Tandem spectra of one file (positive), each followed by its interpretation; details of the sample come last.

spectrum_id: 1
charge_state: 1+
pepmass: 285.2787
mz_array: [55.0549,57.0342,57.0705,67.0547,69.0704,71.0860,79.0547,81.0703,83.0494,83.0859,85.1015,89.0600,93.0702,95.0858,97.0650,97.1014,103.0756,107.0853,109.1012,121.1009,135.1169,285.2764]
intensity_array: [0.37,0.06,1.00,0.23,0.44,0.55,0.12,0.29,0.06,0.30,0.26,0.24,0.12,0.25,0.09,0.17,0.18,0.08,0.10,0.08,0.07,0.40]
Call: Tentatively the lipid FA 16:0 ethyl ester (C18H36O2, [M+H]+). Estimated probability 0.53. RT = 0.0 min.
Fragment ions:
  55.0549 = C4H7+
  57.0342 = C3H5O+
  57.0705 = C4H9+
  67.0547 = C5H7+
  69.0704 = C5H9+
  71.0860 = C5H11+
  79.0547 = C6H7+
  81.0703 = C6H9+
  83.0494 = C5H7O+
  83.0859 = C6H11+
  85.1015 = C6H13+
  93.0702 = C7H9+
  95.0858 = C7H11+
  97.0650 = C6H9O+
  97.1014 = C7H13+
  103.0756 = C5H11O2+
  107.0853 = C8H11+
  109.1012 = C8H13+
  121.1009 = C9H13+
  135.1169 = C10H15+
  285.2764 = C18H37O2+ (precursor)

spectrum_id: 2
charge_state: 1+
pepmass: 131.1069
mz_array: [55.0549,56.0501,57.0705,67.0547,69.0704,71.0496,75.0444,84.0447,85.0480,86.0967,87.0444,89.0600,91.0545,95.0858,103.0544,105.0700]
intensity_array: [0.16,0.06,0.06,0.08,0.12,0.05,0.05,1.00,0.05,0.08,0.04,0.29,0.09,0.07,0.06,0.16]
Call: Likely formula C7H14O2 ([M+H]+, ion C7H15O2+). Much of the strong signal is not assigned to this ion. RT = 0.0 min

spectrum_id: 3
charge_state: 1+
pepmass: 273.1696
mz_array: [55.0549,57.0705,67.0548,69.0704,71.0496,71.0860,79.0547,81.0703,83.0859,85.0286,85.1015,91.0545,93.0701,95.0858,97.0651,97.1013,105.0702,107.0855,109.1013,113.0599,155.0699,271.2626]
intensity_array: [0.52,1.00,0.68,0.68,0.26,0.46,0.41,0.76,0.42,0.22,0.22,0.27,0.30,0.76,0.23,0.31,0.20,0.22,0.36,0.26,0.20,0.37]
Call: Tentative composition C14H25O5+. Estimated probability 0.60. RT = 0.1 min.
Fragment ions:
  55.0549 = C4H7+
  57.0705 = C4H9+
  67.0548 = C5H7+
  69.0704 = C5H9+
  71.0496 = C4H7O+
  71.0860 = C5H11+
  79.0547 = C6H7+
  81.0703 = C6H9+
  83.0859 = C6H11+
  85.0286 = C4H5O2+
  85.1015 = C6H13+
  91.0545 = C7H7+
  93.0701 = C7H9+
  95.0858 = C7H11+
  97.0651 = C6H9O+
  97.1013 = C7H13+
  105.0702 = C8H9+
  107.0855 = C8H11+
  109.1013 = C8H13+
  113.0599 = C6H9O2+
  155.0699 = C8H11O3+

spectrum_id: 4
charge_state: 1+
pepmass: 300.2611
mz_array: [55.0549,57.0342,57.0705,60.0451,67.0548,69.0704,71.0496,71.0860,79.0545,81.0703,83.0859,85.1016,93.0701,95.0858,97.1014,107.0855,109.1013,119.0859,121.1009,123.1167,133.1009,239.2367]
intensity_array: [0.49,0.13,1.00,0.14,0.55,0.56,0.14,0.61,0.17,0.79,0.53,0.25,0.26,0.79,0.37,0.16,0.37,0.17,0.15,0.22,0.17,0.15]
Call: Low-mass fragments fit 97.1014 C7H13+, 95.0858 C7H11+, 93.0701 C7H9+, 85.1016 C6H13+, 83.0859 C6H11+, 81.0703 C6H9+, 79.0545 C6H7+, 71.0860 C5H11+, 71.0496 C4H7O+, 69.0704 C5H9+, 67.0548 C5H7+, 60.0451 C2H6NO+, 57.0705 C4H9+, 57.0342 C3H5O+, 55.0549 C4H7+. RT = 0.1 min

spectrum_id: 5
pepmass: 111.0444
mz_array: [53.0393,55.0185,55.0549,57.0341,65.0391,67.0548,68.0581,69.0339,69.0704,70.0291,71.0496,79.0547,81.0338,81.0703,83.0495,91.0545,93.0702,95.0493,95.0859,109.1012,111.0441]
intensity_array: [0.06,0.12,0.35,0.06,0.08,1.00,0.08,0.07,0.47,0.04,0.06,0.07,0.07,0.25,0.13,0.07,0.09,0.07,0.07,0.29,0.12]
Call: Likely formula C6H6O2 ([M+H]+, ion C6H7O2+). Estimated probability 0.85. RT = 0.2 min.
Chance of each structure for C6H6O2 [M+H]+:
  Hydroquinone, Oc1ccc(O)cc1 0.16
  Catechol, Oc1ccccc1O 0.05
  Resorcinol, Oc1cccc(O)c1 0.04
  other 0.75
Fragment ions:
  53.0393 = C4H5+ loss of C2H2O2
  55.0185 = C3H3O+ loss of C3H4O
  55.0549 = C4H7+ loss of C2O2
  57.0341 = C3H5O+ loss of C3H2O
  65.0391 = C5H5+ loss of CH2O2
  67.0548 = C5H7+ loss of CO2
  69.0339 = C4H5O+ loss of C2H2O
  81.0338 = C5H5O+ loss of CH2O
  83.0495 = C5H7O+ loss of CO
  111.0441 = C6H7O2+ (precursor)

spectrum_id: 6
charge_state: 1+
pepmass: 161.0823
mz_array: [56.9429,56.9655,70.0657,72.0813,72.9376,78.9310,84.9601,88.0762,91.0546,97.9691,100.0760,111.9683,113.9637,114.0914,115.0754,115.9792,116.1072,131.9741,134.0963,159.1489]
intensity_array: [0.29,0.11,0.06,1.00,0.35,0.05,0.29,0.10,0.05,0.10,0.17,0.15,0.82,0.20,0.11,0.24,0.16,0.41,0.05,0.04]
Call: Low-mass fragments fit 115.0754 C6H11O2+, 100.0760 C5H10NO+, 70.0657 C4H8N+. RT = 0.2 min

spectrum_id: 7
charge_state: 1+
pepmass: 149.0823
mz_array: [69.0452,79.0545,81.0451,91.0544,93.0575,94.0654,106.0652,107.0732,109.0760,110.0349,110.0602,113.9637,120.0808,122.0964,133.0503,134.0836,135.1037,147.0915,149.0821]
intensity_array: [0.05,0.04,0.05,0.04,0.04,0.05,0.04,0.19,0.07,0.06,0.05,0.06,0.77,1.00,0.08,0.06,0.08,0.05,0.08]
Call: Tentative composition C7H9N4+. Much of the strong signal is not assigned to this ion. RT = 0.2 min

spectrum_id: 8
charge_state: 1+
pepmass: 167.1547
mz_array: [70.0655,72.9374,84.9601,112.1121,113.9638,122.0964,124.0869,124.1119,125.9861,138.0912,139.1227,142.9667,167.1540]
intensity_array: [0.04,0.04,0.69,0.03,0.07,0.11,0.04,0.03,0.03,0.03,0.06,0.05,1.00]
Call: Tentative composition C10H19N2+. Another ion of the same compound would help confirm this. RT = 0.2 min

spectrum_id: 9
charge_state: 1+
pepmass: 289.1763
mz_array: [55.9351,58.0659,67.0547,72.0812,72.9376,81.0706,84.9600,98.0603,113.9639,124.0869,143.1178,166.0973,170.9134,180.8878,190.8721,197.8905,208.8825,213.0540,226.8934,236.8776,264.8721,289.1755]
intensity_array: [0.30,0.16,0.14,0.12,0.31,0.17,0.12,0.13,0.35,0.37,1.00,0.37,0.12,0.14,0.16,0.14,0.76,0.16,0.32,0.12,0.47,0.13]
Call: Mass differences fit C6H10O4 to 143.1178. Low-mass fragments fit 166.0973 C8H12N3O+, 124.0869 C6H10N3+, 98.0603 C5H8NO+, 81.0706 C6H9+, 72.0812 C4H10N+, 67.0547 C5H7+, 58.0659 C3H8N+. RT = 0.3 min

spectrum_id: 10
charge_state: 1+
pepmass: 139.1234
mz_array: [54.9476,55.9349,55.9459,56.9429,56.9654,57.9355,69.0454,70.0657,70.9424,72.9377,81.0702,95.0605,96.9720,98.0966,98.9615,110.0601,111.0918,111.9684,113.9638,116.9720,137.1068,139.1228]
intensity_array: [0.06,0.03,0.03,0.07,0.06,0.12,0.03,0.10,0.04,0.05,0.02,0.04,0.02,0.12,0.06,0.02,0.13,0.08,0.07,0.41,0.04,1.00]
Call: Tentative composition C8H15N2+. Another ion of the same compound would help confirm this. RT = 0.3 min

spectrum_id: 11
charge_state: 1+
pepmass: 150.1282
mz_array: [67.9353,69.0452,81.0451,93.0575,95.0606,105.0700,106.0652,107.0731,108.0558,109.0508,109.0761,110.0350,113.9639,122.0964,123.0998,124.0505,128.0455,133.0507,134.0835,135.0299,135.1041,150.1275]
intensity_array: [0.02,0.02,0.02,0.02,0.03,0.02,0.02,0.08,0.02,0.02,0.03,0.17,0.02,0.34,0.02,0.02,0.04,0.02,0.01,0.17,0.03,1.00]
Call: Tentative composition C10H16N+. Estimated probability 0.86. RT = 0.3 min.
Fragment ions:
  105.0700 = C8H9+ loss of C2H7N
  106.0652 = C7H8N+ loss of C3H8
  107.0731 = C7H9N+•
  122.0964 = C8H12N+ loss of C2H4
  150.1275 = C10H16N+ (precursor)

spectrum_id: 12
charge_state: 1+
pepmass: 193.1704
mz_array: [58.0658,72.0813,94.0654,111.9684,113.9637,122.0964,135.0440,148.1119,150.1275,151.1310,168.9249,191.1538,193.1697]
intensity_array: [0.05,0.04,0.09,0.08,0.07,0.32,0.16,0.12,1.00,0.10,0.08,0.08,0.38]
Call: Likely formula C12H20N2 ([M+H]+, ion C12H21N2+). Estimated probability 0.84. RT = 0.3 min.
Chance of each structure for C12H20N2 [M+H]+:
  Tremorine, C(#CCN1CCCC1)CN1CCCC1 0.10
  other 0.90
Fragment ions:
  58.0658 = C3H8N+
  72.0813 = C4H10N+
  94.0654 = C6H8N+ loss of C6H13N
  122.0964 = C8H12N+ loss of C4H9N
  148.1119 = C10H14N+ loss of C2H7N
  150.1275 = C10H16N+ loss of C2H5N
  193.1697 = C12H21N2+ (precursor)

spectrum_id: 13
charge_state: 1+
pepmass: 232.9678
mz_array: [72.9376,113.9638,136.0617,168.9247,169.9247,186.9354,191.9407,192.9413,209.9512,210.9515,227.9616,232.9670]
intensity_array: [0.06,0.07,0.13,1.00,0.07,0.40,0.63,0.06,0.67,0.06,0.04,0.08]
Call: Reads as inorganic or metal-containing ion. Estimated probability 0.80. RT = 0.3 min

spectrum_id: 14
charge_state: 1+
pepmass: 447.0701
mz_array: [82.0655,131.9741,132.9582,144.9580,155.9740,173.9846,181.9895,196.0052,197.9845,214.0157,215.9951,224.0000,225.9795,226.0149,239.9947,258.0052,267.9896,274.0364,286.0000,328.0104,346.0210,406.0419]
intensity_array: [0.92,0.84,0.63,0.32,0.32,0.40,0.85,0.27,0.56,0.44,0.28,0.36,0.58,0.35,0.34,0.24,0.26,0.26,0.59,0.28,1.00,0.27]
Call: Low-mass fragments fit 82.0655 C5H8N+. RT = 0.3 min

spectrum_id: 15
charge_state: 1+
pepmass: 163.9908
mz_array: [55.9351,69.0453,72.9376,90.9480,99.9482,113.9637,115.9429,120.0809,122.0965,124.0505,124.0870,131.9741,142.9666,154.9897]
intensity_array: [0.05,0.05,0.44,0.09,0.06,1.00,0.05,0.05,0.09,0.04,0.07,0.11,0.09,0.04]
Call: Reads as inorganic or metal-containing ion. Estimated probability 0.80. RT = 0.3 min

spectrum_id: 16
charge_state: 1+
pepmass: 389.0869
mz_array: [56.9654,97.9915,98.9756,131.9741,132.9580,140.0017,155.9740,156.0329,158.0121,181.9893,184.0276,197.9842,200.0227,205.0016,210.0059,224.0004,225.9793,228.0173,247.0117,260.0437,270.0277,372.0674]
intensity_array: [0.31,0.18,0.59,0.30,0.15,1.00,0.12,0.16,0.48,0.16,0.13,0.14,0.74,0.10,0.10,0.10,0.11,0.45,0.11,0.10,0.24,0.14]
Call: Likely calcium adduct ion: CaC13H21N2O9+. Estimated probability 0.54. RT = 0.3 min

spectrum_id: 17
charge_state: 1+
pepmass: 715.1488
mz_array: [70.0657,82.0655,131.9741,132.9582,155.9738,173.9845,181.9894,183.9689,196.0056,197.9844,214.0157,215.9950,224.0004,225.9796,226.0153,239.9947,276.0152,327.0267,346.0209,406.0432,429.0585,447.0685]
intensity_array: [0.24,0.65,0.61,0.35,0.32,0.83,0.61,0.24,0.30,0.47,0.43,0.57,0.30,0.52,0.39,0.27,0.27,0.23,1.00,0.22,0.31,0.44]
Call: Low-mass fragments fit 82.0655 C5H8N+, 70.0657 C4H8N+. Commonly read as 70.0657 (proline immonium), though other structures fit. Tentative formulas, best first: C23H38N2NaO18P2+ (100% of fragment height). RT = 0.3 min

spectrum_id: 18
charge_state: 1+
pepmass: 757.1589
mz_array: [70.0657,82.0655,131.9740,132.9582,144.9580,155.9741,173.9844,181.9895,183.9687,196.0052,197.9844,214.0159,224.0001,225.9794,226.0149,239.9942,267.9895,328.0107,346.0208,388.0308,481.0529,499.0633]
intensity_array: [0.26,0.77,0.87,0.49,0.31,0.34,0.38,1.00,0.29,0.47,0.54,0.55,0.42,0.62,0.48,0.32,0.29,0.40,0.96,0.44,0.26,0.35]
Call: Low-mass fragments fit 82.0655 C5H8N+, 70.0657 C4H8N+. Commonly read as 70.0657 (proline immonium), though other structures fit. RT = 0.3 min

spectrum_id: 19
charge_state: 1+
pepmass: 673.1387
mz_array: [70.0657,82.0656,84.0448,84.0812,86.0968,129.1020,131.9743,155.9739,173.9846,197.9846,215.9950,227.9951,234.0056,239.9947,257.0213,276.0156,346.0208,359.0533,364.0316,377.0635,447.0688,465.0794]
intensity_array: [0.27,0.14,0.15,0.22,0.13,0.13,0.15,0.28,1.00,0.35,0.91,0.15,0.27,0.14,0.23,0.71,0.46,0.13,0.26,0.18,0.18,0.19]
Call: Low-mass fragments fit 86.0968 C5H12N+, 84.0812 C5H10N+, 84.0448 C4H6NO+, 82.0656 C5H8N+, 70.0657 C4H8N+. Commonly read as 84.0812 (lysine or pipecolate immonium), 84.0448 (glutamate or glutamine fragment), 70.0657 (proline immonium), though other structures fit. RT = 0.3 min

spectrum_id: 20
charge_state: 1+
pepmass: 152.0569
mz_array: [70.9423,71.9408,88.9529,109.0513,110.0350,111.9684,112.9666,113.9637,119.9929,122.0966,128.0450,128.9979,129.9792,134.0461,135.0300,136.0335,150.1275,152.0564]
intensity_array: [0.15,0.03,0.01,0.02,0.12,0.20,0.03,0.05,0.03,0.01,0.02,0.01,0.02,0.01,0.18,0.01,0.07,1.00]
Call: Ion formula C5H6N5O+; adduct and structure open. RT = 0.3 min

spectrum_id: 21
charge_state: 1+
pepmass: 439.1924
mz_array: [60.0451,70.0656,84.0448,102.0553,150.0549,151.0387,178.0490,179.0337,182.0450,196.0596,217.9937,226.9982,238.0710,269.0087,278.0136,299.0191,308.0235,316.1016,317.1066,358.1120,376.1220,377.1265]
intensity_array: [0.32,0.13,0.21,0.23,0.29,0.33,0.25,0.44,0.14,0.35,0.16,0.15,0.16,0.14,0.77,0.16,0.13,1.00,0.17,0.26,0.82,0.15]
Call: Low-mass fragments fit 102.0553 C4H8NO2+, 84.0448 C4H6NO+, 70.0656 C4H8N+, 60.0451 C2H6NO+. Commonly read as 84.0448 (glutamate or glutamine fragment), though other structures fit. RT = 0.3 min

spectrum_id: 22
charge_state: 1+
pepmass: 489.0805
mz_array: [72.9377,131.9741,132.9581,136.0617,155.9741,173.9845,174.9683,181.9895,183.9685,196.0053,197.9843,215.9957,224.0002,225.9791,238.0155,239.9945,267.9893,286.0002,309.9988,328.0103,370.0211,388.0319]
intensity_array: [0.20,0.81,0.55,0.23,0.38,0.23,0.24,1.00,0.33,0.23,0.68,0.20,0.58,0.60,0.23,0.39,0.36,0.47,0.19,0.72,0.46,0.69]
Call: Mass differences fit C8H13NO5 to 286.0002. RT = 0.3 min

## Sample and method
MS platform: Q Exactive Plus
Sample: method: C8 reverse phase, positive mode ddMS2, Q Exactive Plus; run type: standard
Study: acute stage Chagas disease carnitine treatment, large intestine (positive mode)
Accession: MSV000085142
